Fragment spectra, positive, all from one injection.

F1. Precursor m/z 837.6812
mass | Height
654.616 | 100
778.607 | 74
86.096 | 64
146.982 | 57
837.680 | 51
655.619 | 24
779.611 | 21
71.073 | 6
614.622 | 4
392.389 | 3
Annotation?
Neutral losses: C3H9N to 778.607. Low-mass fragments fit 86.096 C5H12N+. Formula: undetermined. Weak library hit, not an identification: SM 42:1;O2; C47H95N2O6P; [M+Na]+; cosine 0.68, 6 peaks. RT 12.0 min.

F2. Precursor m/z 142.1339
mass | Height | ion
118.967 | 100 | 
142.134 | 82 | C7H16N3+ (precursor)
100.051 | 72 | 
125.107 | 66 | C7H13N2+ loss of NH3
84.081 | 64 | C5H10N+ loss of C2H6N2
59.061 | 54 | C2H7N2+ loss of C5H9N
97.076 | 49 | C5H9N2+ loss of C2H7N
100.087 | 44 | C4H10N3+ loss of C3H6
56.050 | 40 | C3H6N+ loss of C4H10N2
69.070 | 37 | C5H9+ loss of C2H7N3
What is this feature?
Composition C7H16N3+; not identified further. RT 11.6 min.

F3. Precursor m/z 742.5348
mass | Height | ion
306.279 | 100 | C20H36NO+
308.295 | 50 | C20H38NO+
339.289 | 27 | C21H39O3+
307.282 | 20 | 
337.274 | 12 | C21H37O3+
59.049 | 8 | C3H7O+
309.299 | 6 | 
81.070 | 5 | C6H9+
95.086 | 5 | C7H11+
69.070 | 5 | C5H9+
Annotation?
Tentatively LNAPE 18:1/N-18:2, CCCCCC=CCC=CCCCCCCCC(=O)NCCOP(=O)(O)OCC(O)COC(=O)CCCCCCCC=CCCCCCCCC or a related isomer (C41H76NO8P, [M+H]+). RT 11.4 min.
Possible structures for C41H76NO8P [M+H]+ (probability): LNAPE 18:1/N-18:2, CCCCCC=CCC=CCCCCCCCC(=O)NCCOP(=O)(O)OCC(O)COC(=O)CCCCCCCC=CCCCCCCCC: 0.55; none of these: 0.45

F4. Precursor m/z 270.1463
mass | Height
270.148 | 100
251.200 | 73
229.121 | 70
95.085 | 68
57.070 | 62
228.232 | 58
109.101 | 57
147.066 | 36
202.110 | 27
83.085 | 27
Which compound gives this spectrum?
Low-mass fragments fit 147.066 C7H7N4+, 109.101 C8H13+, 95.085 C7H11+, 83.085 C6H11+, 57.070 C4H9+. Formula: undetermined. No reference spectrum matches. RT 11.6 min.

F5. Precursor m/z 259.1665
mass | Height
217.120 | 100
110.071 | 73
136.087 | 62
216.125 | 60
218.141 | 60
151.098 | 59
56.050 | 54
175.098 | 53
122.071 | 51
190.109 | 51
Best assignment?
Neutral losses: C3H6 to 217.120. Low-mass fragments fit 151.098 C7H11N4+, 136.087 C7H10N3+, 122.071 C6H8N3+, 110.071 C5H8N3+, 56.050 C3H6N+. Commonly read as 110.071 (histidine immonium), though other structures fit. Ranked ion formulas (unconfirmed): C13H19N6+ (score 0.33, explains 96%). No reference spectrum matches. RT 11.9 min.

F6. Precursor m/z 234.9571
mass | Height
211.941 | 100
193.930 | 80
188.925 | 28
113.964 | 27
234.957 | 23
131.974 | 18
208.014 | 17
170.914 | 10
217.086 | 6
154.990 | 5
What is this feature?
Reads as inorganic or metal-containing ion. RT 12.5 min.

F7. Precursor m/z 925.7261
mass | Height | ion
925.723 | 100 | C59H98NaO6+ (precursor)
474.260 | 18 | 
95.086 | 13 | C7H11+
81.070 | 12 | C6H9+
67.054 | 9 | C5H7+
669.487 | 8 | C43H66NaO4+
597.485 | 7 | C37H66NaO4+
83.086 | 6 | C6H11+
71.086 | 6 | C5H11+
93.070 | 5 | C7H9+
What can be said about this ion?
Composition C59H98NaO6+; not identified further. RT 11.6 min.

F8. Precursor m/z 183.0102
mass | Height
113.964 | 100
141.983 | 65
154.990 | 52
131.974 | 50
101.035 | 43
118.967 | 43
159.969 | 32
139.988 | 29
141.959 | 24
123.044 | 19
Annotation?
Low-mass fragments fit 123.044 C7H7O2+. Formula: undetermined. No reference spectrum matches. RT 11.7 min.

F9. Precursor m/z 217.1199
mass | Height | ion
217.122 | 100 | C10H13N6+ (precursor)
176.093 | 86 | C8H10N5+ loss of C2H3N
175.098 | 82 | C9H11N4+ loss of CH2N2
134.072 | 52 | C7H8N3+ loss of C3H5N3
149.082 | 31 | C7H9N4+ loss of C3H4N2
177.101 | 31 | C8H11N5+•
135.067 | 25 | C6H7N4+ loss of C4H6N2
81.045 | 20 | C4H5N2+
69.917 | 19 | 
190.109 | 19 | C9H12N5+ loss of HCN
Best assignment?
Ion formula probably C10H13N6+. RT 11.4 min.

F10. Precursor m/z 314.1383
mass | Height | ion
268.097 | 100 | C16H14NO3+ loss of C2H6O
286.107 | 56 | C16H16NO4+ loss of C2H4
149.060 | 19 | C9H9O2+
91.054 | 9 | C7H7+
269.100 | 9 | 
273.077 | 8 | 
57.070 | 7 | C4H9+
71.086 | 5 | C5H11+
314.138 | 5 | C18H20NO4+ (precursor)
287.111 | 5 | 
Best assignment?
Likely Coumarin 314, CCOC(=O)c1cc2cc3c4c(c2oc1=O)CCCN4CCC3 or a close isomer (C18H19NO4, [M+H]+). RT 11.5 min.
Possible structures for C18H19NO4 [M+H]+ (probability): Coumarin 314, CCOC(=O)c1cc2cc3c4c(c2oc1=O)CCCN4CCC3: 0.47; none of these: 0.53

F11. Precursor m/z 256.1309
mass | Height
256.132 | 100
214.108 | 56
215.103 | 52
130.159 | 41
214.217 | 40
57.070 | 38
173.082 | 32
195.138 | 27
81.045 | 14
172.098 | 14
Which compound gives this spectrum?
Low-mass fragments fit 173.082 C9H9N4+, 130.159 C8H20N+, 81.045 C4H5N2+, 57.070 C4H9+. Formula: undetermined. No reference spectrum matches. RT 11.7 min.

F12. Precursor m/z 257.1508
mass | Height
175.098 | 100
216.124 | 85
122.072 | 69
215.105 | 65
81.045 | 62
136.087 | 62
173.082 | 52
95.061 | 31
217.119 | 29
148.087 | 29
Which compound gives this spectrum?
Neutral losses: C3H6 to 215.105. Ranked ion formulas (unconfirmed): C13H17N6+ (score 0.52, explains 92%). Under C13H17N6+: assigned ions: 217.119 C10H13N6+, 216.124 C11H14N5+, 215.105 C10H11N6+, 175.098 C9H11N4+, 173.082 C9H9N4+, 148.087 C8H10N3+, 136.087 C7H10N3+, 122.072 C6H8N3+, 95.061 C5H7N2+, 81.045 C4H5N2+. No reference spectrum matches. RT 11.7 min.

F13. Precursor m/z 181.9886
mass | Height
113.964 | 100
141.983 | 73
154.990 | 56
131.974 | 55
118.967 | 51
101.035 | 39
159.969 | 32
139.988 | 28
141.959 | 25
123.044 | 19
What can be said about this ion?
Formula: undetermined. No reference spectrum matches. RT 11.9 min.

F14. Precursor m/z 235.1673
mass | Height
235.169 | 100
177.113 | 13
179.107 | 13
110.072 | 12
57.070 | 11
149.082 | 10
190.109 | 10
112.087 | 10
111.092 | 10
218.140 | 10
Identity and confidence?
Neutral losses: NH3 to 218.140, C2H7N to 190.109. Low-mass fragments fit 149.082 C7H9N4+, 112.087 C5H10N3+, 110.072 C5H8N3+, 57.070 C4H9+. Commonly read as 110.072 (histidine immonium), though other structures fit. Formula: undetermined. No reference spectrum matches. RT 11.6 min.

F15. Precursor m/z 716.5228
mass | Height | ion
306.279 | 100 | C20H36NO+
307.282 | 15 | 
313.274 | 15 | C19H37O3+
282.279 | 13 | C18H36NO+
314.277 | 2 | 
What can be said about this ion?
Ion C39H75NO8P+, likely [M+H]+ of C39H74NO8P; structure open. RT 11.5 min.
Possible structures for C39H74NO8P [M+H]+ (probability): LNAPE 16:0/N-18:2, CCCCCC=CCC=CCCCCCCCC(=O)NCCOP(=O)(O)OCC(O)COC(=O)CCCCCCCCCCCCCCC: 0.30; CCCCCC=CCC=CCCCCCCCC(=O)NCCOP(=O)(O)OCC(COCCCCCCCCCCCCCC)OC(C)=O: 0.08; CCCCCC=CCC=CCCCCCCCC(=O)NCCOP(=O)(O)OCC(COCCCCCCCCCCC(C)C)OC(=O)CC: 0.04; none of these: 0.58

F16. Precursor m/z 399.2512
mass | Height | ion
200.092 | 100 | 
199.073 | 83 | C6H16O5P+
168.102 | 67 | 
57.070 | 64 | C4H9+
299.161 | 45 | C12H28O6P+
73.028 | 38 | C3H5O2+
201.163 | 34 | C15H21+
83.086 | 33 | C6H11+
101.097 | 32 | C6H13O+
380.259 | 30 | 
Best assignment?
Ion formula probably C18H40O7P+. RT 11.8 min.

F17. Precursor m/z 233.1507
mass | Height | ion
233.152 | 100 | C11H17N6+ (precursor)
174.128 | 65 | 
192.124 | 44 | C9H14N5+ loss of C2H3N
151.098 | 39 | C7H11N4+ loss of C4H6N2
124.087 | 35 | C6H10N3+
110.071 | 34 | C5H8N3+
112.087 | 32 | C5H10N3+
136.087 | 30 | C7H10N3+ loss of C4H7N3
175.099 | 28 | C9H11N4+ loss of C2H6N2
190.109 | 26 | C9H12N5+ loss of C2H5N
What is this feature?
Composition C11H17N6+; not identified further. This ion alone may not settle the call. RT 11.4 min.

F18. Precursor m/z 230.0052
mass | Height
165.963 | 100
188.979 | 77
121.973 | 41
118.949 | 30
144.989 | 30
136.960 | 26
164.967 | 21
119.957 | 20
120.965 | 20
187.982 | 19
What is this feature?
Reads as inorganic or metal-containing ion. RT 12.1 min.

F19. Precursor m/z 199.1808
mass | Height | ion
91.054 | 100 | C7H7+
74.096 | 49 | C4H12N+
199.181 | 28 | C11H23N2O+ (precursor)
92.058 | 21 | 
100.076 | 16 | C5H10NO+ loss of C6H13N
158.154 | 10 | C9H20NO+ loss of C2H3N
153.091 | 7 | 
181.102 | 6 | 
160.075 | 5 | 
159.067 | 5 | 
What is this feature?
Ion C11H23N2O+, likely [M+H]+ of C11H22N2O; structure open. Likely class: Organic carbonic acids and derivatives. A better scan would help confirm this. RT 12.0 min.
Possible structures for C11H22N2O [M+H]+ (probability): 3-cyclohexyl-1,1-diethylurea, CCN(CC)C(=O)NC1CCCCC1: 0.34; 3-(cyclopentylmethyl)-1,1-diethylurea, CCN(CC)C(=O)NCC1CCCC1: 0.04; none of these: 0.62

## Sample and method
Instrument: Q Exactive
Study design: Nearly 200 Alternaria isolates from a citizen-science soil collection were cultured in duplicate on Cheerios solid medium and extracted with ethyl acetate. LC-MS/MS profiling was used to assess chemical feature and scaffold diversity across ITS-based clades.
Run type: standard
Extract: ethyl acetate
Method: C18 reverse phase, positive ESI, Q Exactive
Study: Chemical and Genetic Fungal Diversity
Tags: LCMS, ALTERNARIA
